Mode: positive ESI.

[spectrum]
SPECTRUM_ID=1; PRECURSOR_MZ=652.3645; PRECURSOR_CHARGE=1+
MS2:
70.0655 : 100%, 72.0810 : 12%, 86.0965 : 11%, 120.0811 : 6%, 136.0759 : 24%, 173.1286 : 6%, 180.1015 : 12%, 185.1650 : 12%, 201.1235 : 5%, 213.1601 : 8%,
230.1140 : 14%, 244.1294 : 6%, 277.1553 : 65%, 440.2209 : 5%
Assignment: By mass alone: 173.1286 C8H17N2O2+, 136.0759 C8H10NO+, 120.0811 C8H10N+, 86.0965 C5H12N+, 72.0810 C4H10N+, 70.0655 C4H8N+. Often a marker: 136.0759 (tyrosine immonium), 70.0655 (proline immonium); isomers are possible. It comes off at 7.1 min.

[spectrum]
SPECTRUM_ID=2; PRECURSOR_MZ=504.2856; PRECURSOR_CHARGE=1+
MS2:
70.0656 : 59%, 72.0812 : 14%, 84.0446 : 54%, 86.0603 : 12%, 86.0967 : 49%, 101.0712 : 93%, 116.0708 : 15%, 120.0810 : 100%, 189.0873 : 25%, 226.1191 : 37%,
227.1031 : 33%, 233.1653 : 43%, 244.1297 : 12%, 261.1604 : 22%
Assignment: By mass alone: 120.0810 C8H10N+, 116.0708 C5H10NO2+, 101.0712 C4H9N2O+, 86.0967 C5H12N+, 86.0603 C4H8NO+, 84.0446 C4H6NO+, 72.0812 C4H10N+, 70.0656 C4H8N+. Often a marker: 120.0810 (phenylalanine immonium), 86.0967 (leucine or isoleucine immonium), 84.0446 (glutamate or glutamine fragment); isomers are possible. Tentative formulas, best first: C22H42N5O6S+ (score 0.32, explains 100%). It comes off at 4.9 min.

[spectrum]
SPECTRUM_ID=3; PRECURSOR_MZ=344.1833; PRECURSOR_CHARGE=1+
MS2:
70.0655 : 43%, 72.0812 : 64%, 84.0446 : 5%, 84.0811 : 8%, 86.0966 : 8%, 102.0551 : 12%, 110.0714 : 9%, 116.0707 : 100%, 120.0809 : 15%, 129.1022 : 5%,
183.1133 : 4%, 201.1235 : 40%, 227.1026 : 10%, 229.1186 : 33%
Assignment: Ion C15H26N3O6+, likely [M+H]+ of C15H25N3O6; structure open. Class: Carboxylic acids and derivatives. It comes off at 1.5 min.
Assigned peaks: 229.1186 C10H17N2O4+; 227.1026 C10H15N2O4+; 201.1235 C9H17N2O3+; 183.1133 C9H15N2O2+; 129.1022 C6H13N2O+; 120.0809 C8H10N+; 116.0707 C5H10NO2+; 110.0714 C5H8N3+; 102.0551 C4H8NO2+; 86.0966 C5H12N+; 84.0811 C5H10N+; 84.0446 C4H6NO+; 72.0812 C4H10N+; 70.0655 C4H8N+

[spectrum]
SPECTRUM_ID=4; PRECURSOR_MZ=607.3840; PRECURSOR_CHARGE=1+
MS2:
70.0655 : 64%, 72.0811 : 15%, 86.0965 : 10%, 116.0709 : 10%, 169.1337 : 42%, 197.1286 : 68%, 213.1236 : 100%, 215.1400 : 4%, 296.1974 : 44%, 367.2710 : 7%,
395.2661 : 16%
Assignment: Tentatively CC(C)C(NC(=O)C1CCCN1)C(=O)NC(C(=O)NC(C(=O)N1CCCC1C(=O)N1CCCC1C(=O)O)C(C)C)C(C)C or a related isomer (C30H50N6O7, [M+H]+). It comes off at 4.8 min.
Chance of each structure for C30H50N6O7 [M+H]+: CC(C)C(NC(=O)C1CCCN1)C(=O)NC(C(=O)NC(C(=O)N1CCCC1C(=O)N1CCCC1C(=O)O)C(C)C)C(C)C 0.61; none of these 0.39
Assigned peaks: 395.2661 C20H35N4O4+; 367.2710 C19H35N4O3+; 296.1974 C15H26N3O3+; 215.1400 C10H19N2O3+; 213.1236 C10H17N2O3+; 197.1286 C10H17N2O2+; 169.1337 C9H17N2O+; 116.0709 C5H10NO2+; 86.0965 C5H12N+; 72.0811 C4H10N+; 70.0655 C4H8N+

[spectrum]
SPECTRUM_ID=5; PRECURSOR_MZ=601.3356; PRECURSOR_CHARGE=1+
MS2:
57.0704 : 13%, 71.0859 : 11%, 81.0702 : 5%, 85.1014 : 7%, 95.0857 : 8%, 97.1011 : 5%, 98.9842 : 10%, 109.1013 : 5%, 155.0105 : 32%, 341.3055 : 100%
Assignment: Likely the lipid LPI 18:0 (C27H53O12P, [M+H]+). It comes off at 10.9 min.
Assigned peaks: 341.3055 C21H41O3+; 155.0105 C3H8O5P+; 109.1013 C8H13+; 98.9842 H4O4P+; 97.1011 C7H13+; 95.0857 C7H11+; 85.1014 C6H13+; 81.0702 C6H9+; 71.0859 C5H11+; 57.0704 C4H9+

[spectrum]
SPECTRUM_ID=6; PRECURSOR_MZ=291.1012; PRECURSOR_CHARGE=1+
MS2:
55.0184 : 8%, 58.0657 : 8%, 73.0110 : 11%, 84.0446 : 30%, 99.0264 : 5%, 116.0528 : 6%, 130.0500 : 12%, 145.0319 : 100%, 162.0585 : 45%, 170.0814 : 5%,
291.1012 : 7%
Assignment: Tentatively CC=CSCC(NC(=O)CCC(N)C(=O)O)C(=O)O (C11H18N2O5S, [M+H]+). Class: Carboxylic acids and derivatives. It comes off at 3.1 min.
Chance of each structure for C11H18N2O5S [M+H]+: CC=CSCC(NC(=O)CCC(N)C(=O)O)C(=O)O 0.54; none of these 0.46
Assigned peaks: 291.1012 precursor; 170.0814 C8H12NO3+; 162.0585 C6H12NO2S+; 145.0319 C6H9O2S+; 130.0500 C5H8NO3+; 116.0528 C5H10NS+; 99.0264 C5H7S+; 84.0446 C4H6NO+; 73.0110 C3H5S+; 58.0657 C3H8N+; 55.0184 C3H3O+

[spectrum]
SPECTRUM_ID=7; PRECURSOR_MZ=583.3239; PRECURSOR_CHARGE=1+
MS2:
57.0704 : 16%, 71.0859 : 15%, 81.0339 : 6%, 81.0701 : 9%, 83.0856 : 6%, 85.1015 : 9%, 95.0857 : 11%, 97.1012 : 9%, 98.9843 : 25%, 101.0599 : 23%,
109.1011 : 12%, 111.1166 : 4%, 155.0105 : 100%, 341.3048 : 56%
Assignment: Likely the lipid LPI 18:0 (C27H53O12P, [M+H-H2O]+). It comes off at 11.2 min.
Assigned peaks: 341.3048 C21H41O3+; 155.0105 C3H8O5P+; 111.1166 C8H15+; 109.1011 C8H13+; 101.0599 C5H9O2+; 98.9843 H4O4P+; 97.1012 C7H13+; 95.0857 C7H11+; 85.1015 C6H13+; 83.0856 C6H11+; 81.0701 C6H9+; 81.0339 C5H5O+; 71.0859 C5H11+; 57.0704 C4H9+

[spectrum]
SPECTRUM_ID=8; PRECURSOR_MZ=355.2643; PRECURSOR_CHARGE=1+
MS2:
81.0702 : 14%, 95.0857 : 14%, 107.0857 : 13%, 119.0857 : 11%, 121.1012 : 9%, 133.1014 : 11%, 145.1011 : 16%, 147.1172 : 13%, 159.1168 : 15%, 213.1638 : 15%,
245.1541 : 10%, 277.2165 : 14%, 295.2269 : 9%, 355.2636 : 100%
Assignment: Ion C24H35O2+, likely [M+H-2H2O]+ of C24H38O4; structure open. Class: Steroids and steroid derivatives. It comes off at 10.3 min.
Assigned peaks: 355.2636 precursor; 277.2165 C18H29O2+ (C6H6 lost); 245.1541 C16H21O2+; 213.1638 C16H21+; 159.1168 C12H15+; 147.1172 C11H15+; 145.1011 C11H13+; 133.1014 C10H13+; 121.1012 C9H13+; 119.0857 C9H11+; 107.0857 C8H11+; 95.0857 C7H11+; 81.0702 C6H9+

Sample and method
Source: Bacteroides thetaiotaomicron
Instrument: Q Exactive
Preparation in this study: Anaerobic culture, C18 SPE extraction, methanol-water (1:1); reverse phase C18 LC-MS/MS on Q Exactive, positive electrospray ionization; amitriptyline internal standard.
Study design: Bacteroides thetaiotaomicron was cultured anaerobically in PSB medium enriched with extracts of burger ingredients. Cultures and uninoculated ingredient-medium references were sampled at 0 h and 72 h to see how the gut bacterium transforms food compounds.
This injection: treatment: Burger extract; strain: VPI-5482; method: C18 reverse phase, positive mode, Q Exactive; medium: PSB; extract: C18 SPE, methanol-water (1:1); time: 0 h
Project: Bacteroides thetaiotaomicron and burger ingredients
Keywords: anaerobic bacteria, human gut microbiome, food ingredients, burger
